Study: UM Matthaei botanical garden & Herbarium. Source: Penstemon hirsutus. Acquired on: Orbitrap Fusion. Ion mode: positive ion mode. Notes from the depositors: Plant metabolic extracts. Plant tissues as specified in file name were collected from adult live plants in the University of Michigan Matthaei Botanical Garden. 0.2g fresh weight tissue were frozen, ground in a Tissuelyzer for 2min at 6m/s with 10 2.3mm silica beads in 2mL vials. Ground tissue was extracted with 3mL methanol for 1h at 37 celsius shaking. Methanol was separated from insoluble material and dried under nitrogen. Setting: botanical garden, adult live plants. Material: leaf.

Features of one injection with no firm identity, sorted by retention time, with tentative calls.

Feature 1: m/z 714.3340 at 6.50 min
107.086 = 10 = C8H11+
117.070 = 8 = C9H9+
135.081 = 36
137.096 = 8 = C9H13O+
145.065 = 17 = C10H9O+
147.081 = 18
163.075 = 100
165.091 = 10
327.159 = 33 = C20H23O4+
345.170 = 55 = C20H25O5+
Ion C34H52NO15+, likely [M+NH4]+ of C34H48O15; structure open. This ion alone may not settle the call. Confidence 0.87.

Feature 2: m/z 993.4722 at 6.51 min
121.101 = 7
149.097 = 8
533.238 = 11
697.322 = 23 = C36H50NaO12+
715.329 = 42 = C36H52NaO13+
799.394 = 7
859.371 = 29 = C42H60NaO17+ (C6H14O3 lost)
891.396 = 52 = C43H64NaO18+ (C5H10O2 lost)
961.440 = 7 = C47H70NaO19+ (CH4O lost)
993.464 = 100 = C48H74NaO20+ precursor
Tentative composition C48H74NaO20+. This ion alone may not settle the call. Confidence 0.61.

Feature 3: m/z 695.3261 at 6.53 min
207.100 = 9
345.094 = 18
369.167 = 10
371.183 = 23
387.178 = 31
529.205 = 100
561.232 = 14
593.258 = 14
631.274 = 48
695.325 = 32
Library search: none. Formula: undetermined.

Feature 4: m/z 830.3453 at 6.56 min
107.086 = 9 = C8H11+
109.102 = 7 = C8H13+
117.070 = 6 = C9H9+
135.081 = 26
145.065 = 19 = C10H9O+
147.081 = 23
163.076 = 100
165.091 = 8
327.159 = 37 = C20H23O4+
345.170 = 61 = C20H25O5+
Tentative composition C38H56NO19+. Confidence 0.72.

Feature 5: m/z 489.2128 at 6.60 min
79.055 = 11 = C6H7+
93.070 = 38 = C7H9+
107.086 = 54 = C8H11+
117.070 = 20 = C9H9+
121.102 = 100
135.081 = 69
145.065 = 12 = C10H9O+
149.096 = 40
163.076 = 78
489.213 = 12 = C26H33O9+ precursor
Tentative composition C26H33O9+. Confidence 0.89.

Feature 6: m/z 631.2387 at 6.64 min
93.071 = 38 = C7H9+
97.029 = 37 = C5H5O2+
107.086 = 31 = C8H11+
117.070 = 48 = C9H9+
121.102 = 51
135.081 = 52
145.065 = 44 = C10H9O+
149.096 = 33
163.075 = 100
529.204 = 12
Tentative composition C32H39O13+. Confidence 0.72.

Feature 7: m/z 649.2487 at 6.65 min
93.070 = 34 = C7H9+
97.029 = 32 = C5H5O2+
107.086 = 29 = C8H11+
117.070 = 39 = C9H9+
121.101 = 85
135.081 = 49
145.065 = 42 = C10H9O+
149.096 = 40
163.076 = 100
181.087 = 20 = C10H13O3+
Ion C32H41O14+, likely [M+H]+ of C32H40O14; structure open. Confidence 0.70.

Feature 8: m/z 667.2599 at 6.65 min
93.071 = 27 = C7H9+
97.029 = 41 = C5H5O2+
107.086 = 36 = C8H11+
117.070 = 27 = C9H9+
121.101 = 100
125.024 = 20 = C6H5O3+
135.081 = 58
149.096 = 61
163.076 = 95
181.086 = 78 = C10H13O3+
Ion C32H43O15+, likely [M+H]+ of C32H42O15; structure open. Confidence 0.72.

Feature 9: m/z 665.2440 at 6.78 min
97.029 = 30 = C5H5O2+
107.086 = 26 = C8H11+
109.101 = 31 = C8H13+
117.070 = 23 = C9H9+
135.081 = 56
137.096 = 27 = C9H13O+
145.065 = 23 = C10H9O+
147.081 = 29
163.076 = 100
165.091 = 26
Tentative composition C32H41O15+. Confidence 0.77.

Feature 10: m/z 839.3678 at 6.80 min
209.115 = 14 = C10H18NaO3+
373.199 = 19 = C20H30NaO5+
383.168 = 50 = C17H28NaO8+
389.194 = 13
545.237 = 17
547.252 = 37
563.247 = 81
673.246 = 19
737.299 = 100
839.367 = 75 = C39H60NaO18+ precursor
Tentative composition C39H60NaO18+. Confidence 0.63.

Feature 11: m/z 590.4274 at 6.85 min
71.086 = 34 = C5H11+
85.102 = 19 = C6H13+
89.060 = 100
121.065 = 18 = C8H9O+
133.086 = 90
165.091 = 22
177.113 = 30
247.206 = 31 = C17H27O+
291.232 = 52 = C19H31O2+
573.400 = 18 = C31H57O9+ (NH3 lost)
Tentatively CCCCCCCCCc1ccc(OCCOCCOCCOCCOCCOCCOCCOCCO)cc1 or a related isomer (C31H56O9, [M+NH4]+). Class: Phenol ethers. Confidence 0.52.
Chance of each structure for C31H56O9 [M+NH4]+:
CCCCCCCCCc1ccc(OCCOCCOCCOCCOCCOCCOCCOCCO)cc1: 0.30
CCCCCCC(C)(C)c1ccc(OCCOCCOCCOCCOCCOCCOCCOCCO)cc1: 0.20
not listed: 0.50

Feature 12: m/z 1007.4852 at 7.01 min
448.171 = 9 = C21H29NaO9+•
515.226 = 44
617.291 = 9 = C31H46NaO11+
797.372 = 12 = C41H58NaO14+
841.360 = 73
873.387 = 19 = C43H62NaO17+ (C6H14O3 lost)
905.388 = 26
943.429 = 84
975.446 = 10
1007.480 = 100 = C49H76NaO20+ precursor
Tentative composition C49H76NaO20+. This ion alone may not settle the call. Confidence 0.80.

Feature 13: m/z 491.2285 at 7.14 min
81.071 = 37 = C6H9+
97.029 = 26 = C5H5O2+
107.086 = 28 = C8H11+
117.070 = 18 = C9H9+
121.102 = 37
123.117 = 100 = C9H15+
135.081 = 58
151.112 = 26 = C10H15O+
163.075 = 69
169.122 = 33 = C10H17O2+
Tentative composition C26H35O9+. Confidence 0.82.

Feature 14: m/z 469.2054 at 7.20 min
53.896 = 1
207.099 = 9 = C10H16NaO3+
233.254 = 1
249.110 = 2 = C12H18NaO4+
267.082 = 1
279.120 = 3 = C13H20NaO5+ (C8H14O5 lost)
395.131 = 19 = C17H24NaO9+ (C4H10O lost)
409.184 = 2 = C19H30NaO8+ (C2H4O2 lost)
451.194 = 13 = C21H32NaO9+ (H2O lost)
469.205 = 100 = C21H34NaO10+ precursor
Ion C21H34NaO10+, likely [M+Na]+ of C21H34O10; structure open. Confidence 0.83.

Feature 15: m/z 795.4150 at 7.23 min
221.078 = 7 = C10H14NaO4+
369.153 = 6
495.256 = 9 = C24H40NaO9+
497.273 = 20
549.232 = 7 = C26H38NaO11+
567.248 = 3
667.298 = 4
677.351 = 100
695.363 = 4
795.422 = 14 = C39H64NaO15+ precursor
Tentative composition C39H64NaO15+. This ion alone may not settle the call. Confidence 0.64.

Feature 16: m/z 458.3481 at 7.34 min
71.086 = 31 = C5H11+
85.102 = 17 = C6H13+
89.060 = 60
121.065 = 35 = C8H9O+
133.086 = 64
165.091 = 43
209.117 = 20 = C12H17O3+
291.232 = 21
315.180 = 100 = C16H27O6+ (C9H21N lost)
441.321 = 26 = C25H45O6+ (NH3 lost)
Tentatively CCCCCCCCCc1ccc(OCCOCCOCCOCCOCCO)cc1 or a related isomer (C25H44O6, [M+NH4]+). Class: Benzene and substituted derivatives. Confidence 0.51.
Chance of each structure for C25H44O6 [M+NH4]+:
CCCCCCC(C)(C)c1ccc(OCCOCCOCCOCCOCCO)cc1: 0.28
CCCCCCCCCc1ccc(OCCOCCOCCOCCOCCO)cc1: 0.14
not listed: 0.58

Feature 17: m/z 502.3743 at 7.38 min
71.086 = 33 = C5H11+
85.102 = 26 = C6H13+
89.060 = 100
121.065 = 32 = C8H9O+
133.086 = 93
165.091 = 35
177.112 = 27
291.232 = 54
359.206 = 55 = C18H31O7+ (C9H21N lost)
485.346 = 33 = C27H49O7+ (NH3 lost)
Tentatively CCCCCCCCCc1ccc(OCCOCCOCCOCCOCCOCCO)cc1 or a related isomer (C27H48O7, [M+NH4]+). Class: Benzene and substituted derivatives. Confidence 0.51.
Chance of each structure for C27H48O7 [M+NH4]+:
CCCCCCC(C)(C)c1ccc(OCCOCCOCCOCCOCCOCCO)cc1: 0.21
CCCCCCCCCc1ccc(OCCOCCOCCOCCOCCOCCO)cc1: 0.14
not listed: 0.65

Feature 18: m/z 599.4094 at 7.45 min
165.091 = 35
181.123 = 11 = C11H17O2+
183.117 = 7 = C14H15+
203.144 = 17 = C14H19O+
221.154 = 100 = C14H21O2+
247.169 = 14 = C16H23O2+
287.201 = 11 = C19H27O2+
391.263 = 8 = C27H35O2+
507.347 = 8 = C33H47O4+ (C7H8 lost)
599.413 = 36 = C40H55O4+ precursor
Tentative composition C40H55O4+. Class: Prenol lipids. Confidence 0.76.

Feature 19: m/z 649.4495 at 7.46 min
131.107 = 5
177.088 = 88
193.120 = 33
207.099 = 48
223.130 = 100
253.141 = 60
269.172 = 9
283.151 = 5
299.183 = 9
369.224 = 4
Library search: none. Tentative formulas, best first: C32H66NaO11+, score 0.17. Small ions: 131.107 C7H15O2+.

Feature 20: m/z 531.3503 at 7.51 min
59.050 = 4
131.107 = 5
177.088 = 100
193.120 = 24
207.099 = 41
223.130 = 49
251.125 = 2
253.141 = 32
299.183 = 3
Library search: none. Tentative formulas, best first: C26H52NaO9+, score 0.31.

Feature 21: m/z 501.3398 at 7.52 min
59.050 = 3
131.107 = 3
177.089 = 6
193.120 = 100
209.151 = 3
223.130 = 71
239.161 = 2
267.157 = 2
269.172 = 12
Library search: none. Tentative formulas, best first: C25H50NaO8+, score 0.26.

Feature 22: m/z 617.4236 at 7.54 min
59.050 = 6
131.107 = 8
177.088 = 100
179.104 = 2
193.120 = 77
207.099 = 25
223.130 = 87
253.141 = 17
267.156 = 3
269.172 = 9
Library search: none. Formula: undetermined. Small ions: 131.107 C7H15O2+, 59.050 C3H7O+.

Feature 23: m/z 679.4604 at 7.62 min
131.107 = 4 = C7H15O2+
177.088 = 84
193.120 = 30
207.099 = 48
223.130 = 100
253.141 = 69
269.172 = 12 = C13H26NaO4+
283.152 = 6
299.183 = 13 = C14H28NaO5+
369.225 = 6
Tentatively PPG (11), CC(O)COC(C)COC(C)COC(C)COC(C)COC(C)COC(C)COC(C)COC(C)COC(C)COC(C)CO (C33H68O12, [M+Na]+). This ion alone may not settle the call. Confidence 0.67.

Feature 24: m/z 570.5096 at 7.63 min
60.045 = 56 = C2H6NO+
245.226 = 9 = C18H29+
262.253 = 52 = C18H32N+
263.237 = 11 = C18H31O+
272.259 = 12 = C16H34NO2+
280.264 = 53 = C18H34NO+
298.274 = 25 = C18H36NO2+
534.489 = 25 = C34H64NO3+ (2 H2O lost)
552.499 = 100 = C34H66NO4+ (H2O lost)
570.513 = 9 = C34H68NO5+ precursor
Ion C34H68NO5+, likely [M+H]+ of C34H67NO5; structure open. Confidence 1.00.

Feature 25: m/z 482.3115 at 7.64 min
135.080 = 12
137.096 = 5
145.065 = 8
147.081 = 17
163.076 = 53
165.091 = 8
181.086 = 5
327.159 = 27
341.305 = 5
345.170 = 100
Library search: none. Tentative formulas, best first: C26H44NO7+, score 0.16.

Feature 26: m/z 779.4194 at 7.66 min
184.074 = 4
187.058 = 6 = C6H12NaO5+
189.089 = 5 = C10H14NaO2+
335.219 = 5 = C18H32NaO4+
349.126 = 4
499.304 = 8
515.299 = 16
661.356 = 100
679.367 = 6
779.418 = 29 = C39H64NaO14+ precursor
Ion C39H64NaO14+, likely [M+Na]+ of C39H64O14; structure open. This scan alone may not settle the call. Confidence 0.71.

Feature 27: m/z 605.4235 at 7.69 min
177.088 = 100
193.120 = 26
207.099 = 65
223.130 = 79
253.141 = 68
261.221 = 19 = C18H29O+
295.188 = 23
327.289 = 29 = C20H39O3+
335.259 = 19
371.240 = 27 = C18H36NaO6+
Tentatively Polidocanol, CCCCCCCCCCCCOCCOCCOCCOCCOCCOCCOCCOCCOCCO or a related isomer (C30H62O10, [M+Na]+). This ion alone may not settle the call. Confidence 0.54.

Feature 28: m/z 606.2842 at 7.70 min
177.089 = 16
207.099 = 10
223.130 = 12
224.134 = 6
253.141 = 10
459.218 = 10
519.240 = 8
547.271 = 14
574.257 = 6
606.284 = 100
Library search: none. Formula: undetermined. Precursor loses CH4O to 574.257.

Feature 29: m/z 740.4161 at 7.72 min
56.050 = 12 = C3H6N+
135.081 = 96
161.096 = 9 = C11H13O+
173.096 = 21 = C12H13O+
232.133 = 23 = C14H18NO2+
265.180 = 34 = C16H25O3+
325.180 = 27 = C21H25O3+
516.275 = 21 = C32H38NO5+
599.503 = 14
740.416 = 100 = C45H58NO8+ precursor
Tentative composition C45H58NO8+. Confidence 0.59.

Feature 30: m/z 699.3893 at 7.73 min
107.050 = 10 = C7H7O+
133.065 = 59 = C9H9O+
135.081 = 100
147.080 = 7
173.096 = 21 = C12H13O+
191.107 = 9 = C12H15O2+
209.117 = 6 = C12H17O3+
325.180 = 41 = C21H25O3+
327.195 = 5 = C21H27O3+
457.238 = 12 = C30H33O4+
Tentatively CCCCOCC(O)COc1ccc(C(C)(C)c2ccc(OCC(O)COc3ccc(C(C)(C)c4ccc(OCC5CO5)cc4)cc3)cc2)cc1 or a related isomer (C43H54O8, [M+H]+). Class: Benzene and substituted derivatives. Confidence 0.52.
Chance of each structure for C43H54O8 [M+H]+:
CCCCOCC(O)COc1ccc(C(C)(C)c2ccc(OCC(O)COc3ccc(C(C)(C)c4ccc(OCC5CO5)cc4)cc3)cc2)cc1: 0.40
CC(C)COCC(O)COc1ccc(C(C)(C)c2ccc(OCC(O)COc3ccc(C(C)(C)c4ccc(OCC5CO5)cc4)cc3)cc2)cc1: 0.12
not listed: 0.48

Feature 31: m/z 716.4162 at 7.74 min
133.065 = 10 = C9H9O+
135.081 = 100
173.096 = 17 = C12H13O+
191.107 = 30 = C12H15O2+
265.180 = 17 = C16H25O3+
325.180 = 30 = C21H25O3+
419.222 = 11 = C27H31O4+
475.248 = 10 = C30H35O5+
536.504 = 45
575.503 = 12
Tentatively CCCCOCC(O)COc1ccc(C(C)(C)c2ccc(OCC(O)COc3ccc(C(C)(C)c4ccc(OCC5CO5)cc4)cc3)cc2)cc1 or a related isomer (C43H54O8, [M+NH4]+). Class: Benzene and substituted derivatives. Confidence 0.51.
Chance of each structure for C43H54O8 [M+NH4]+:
CCCCOCC(O)COc1ccc(C(C)(C)c2ccc(OCC(O)COc3ccc(C(C)(C)c4ccc(OCC5CO5)cc4)cc3)cc2)cc1: 0.37
CC(C)COCC(O)COc1ccc(C(C)(C)c2ccc(OCC(O)COc3ccc(C(C)(C)c4ccc(OCC5CO5)cc4)cc3)cc2)cc1: 0.15
not listed: 0.48

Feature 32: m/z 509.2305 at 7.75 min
113.000 = 94 = CH6O4P+
135.081 = 7
161.096 = 11 = C11H13O+
169.026 = 2
169.063 = 11 = C5H14O4P+
173.096 = 10 = C12H13O+
191.107 = 100 = C12H15O2+
293.155 = 2
305.154 = 3
Tentative composition C26H38O8P+. Confidence 0.57.

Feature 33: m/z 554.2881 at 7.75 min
60.045 = 10
113.000 = 81 = CH6O4P+
135.081 = 6
161.096 = 12 = C11H13O+
169.062 = 19 = C5H14O4P+
173.096 = 7 = C12H13O+
191.107 = 100 = C12H15O2+
264.269 = 7 = C18H34N+
282.279 = 13 = C18H36NO+
536.504 = 46
Tentative composition C28H45NO8P+. Confidence 0.54.

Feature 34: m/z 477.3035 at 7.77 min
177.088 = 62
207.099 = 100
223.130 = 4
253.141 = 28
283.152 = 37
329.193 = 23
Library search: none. Formula: undetermined.
